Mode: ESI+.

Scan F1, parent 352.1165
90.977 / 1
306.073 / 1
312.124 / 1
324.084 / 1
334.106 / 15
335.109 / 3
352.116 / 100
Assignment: C18H19NNaO5+; most likely C18H19NO5 as [M+Na]+. No structure assigned. Elutes at 225 s.
Assigned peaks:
- 312.124 = C18H18NO4+
- 334.106 = C18H17NNaO4+
- 352.116 = C18H19NNaO5+ precursor

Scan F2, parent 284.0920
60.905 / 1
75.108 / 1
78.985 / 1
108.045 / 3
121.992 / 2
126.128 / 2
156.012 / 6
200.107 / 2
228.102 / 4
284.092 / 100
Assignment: Fragments with one fitting formula: 108.045 C6H6NO+. Elutes at 226 s.

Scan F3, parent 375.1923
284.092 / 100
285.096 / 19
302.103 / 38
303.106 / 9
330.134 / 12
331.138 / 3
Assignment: Tentative composition C20H27N2O5+. Some main peaks are unassigned, so the spectrum may be mixed. Elutes at 226 s.

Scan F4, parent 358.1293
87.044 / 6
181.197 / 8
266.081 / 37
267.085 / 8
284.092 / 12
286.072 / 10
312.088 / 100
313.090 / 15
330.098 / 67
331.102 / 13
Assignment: C19H20NO6+; most likely C19H19NO6 as [M+H]+. No structure assigned. Elutes at 226 s.
Assigned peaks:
- 87.044 = C4H7O2+
- 266.081 = C16H12NO3+
- 284.092 = C16H14NO4+
- 286.072 = C15H12NO5+
- 312.088 = C17H14NO5+
- 330.098 = C17H16NO6+
Chance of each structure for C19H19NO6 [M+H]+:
- CCOC(=O)c1cn2c(cc1=O)-c1cc3c(cc1CC2)OCC(O)CO3 0.10
- something else 0.90

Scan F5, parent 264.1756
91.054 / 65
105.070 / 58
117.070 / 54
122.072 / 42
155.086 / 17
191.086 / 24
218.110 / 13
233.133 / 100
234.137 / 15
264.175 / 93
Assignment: Likely Nortriptyline, CNCCC=C1c2ccccc2CCc2ccccc21 (C19H21N, [M+H]+). Likely class: Dibenzocycloheptenes. Elutes at 229 s.
Assigned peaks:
- 91.054 = C7H7+ benzyl/tropylium
- 105.070 = C8H9+
- 117.070 = C9H9+
- 155.086 = C12H11+
- 191.086 = C15H11+
- 218.110 = C17H14+•
- 233.133 = C18H17+
- 264.175 = C19H22N+ precursor
Chance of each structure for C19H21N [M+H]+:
- Nortriptyline, CNCCC=C1c2ccccc2CCc2ccccc21 0.73
- something else 0.27

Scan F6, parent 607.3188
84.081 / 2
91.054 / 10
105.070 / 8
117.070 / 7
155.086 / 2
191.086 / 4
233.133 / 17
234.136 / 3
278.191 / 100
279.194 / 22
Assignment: Fragments with one fitting formula: 117.070 C9H9+, 105.070 C8H9+, 91.054 C7H7+. Elutes at 230 s.

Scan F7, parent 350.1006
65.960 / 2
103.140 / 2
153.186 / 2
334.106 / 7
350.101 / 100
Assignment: The ion is C18H17NNaO5+. This ion alone may not settle the call. Elutes at 235 s.

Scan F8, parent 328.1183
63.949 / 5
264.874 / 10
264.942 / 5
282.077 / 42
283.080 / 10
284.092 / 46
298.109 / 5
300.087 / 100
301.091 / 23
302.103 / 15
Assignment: C18H18NO5+; most likely C18H17NO5 as [M+H]+. No structure assigned. A better scan would help confirm this. Elutes at 236 s.
Assigned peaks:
- 282.077 = C16H12NO4+
- 284.092 = C16H14NO4+
- 300.087 = C16H14NO5+
- 302.103 = C16H16NO5+

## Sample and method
MS platform: Q Exactive
Method: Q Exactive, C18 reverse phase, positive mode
Run type: pooled QC
Project: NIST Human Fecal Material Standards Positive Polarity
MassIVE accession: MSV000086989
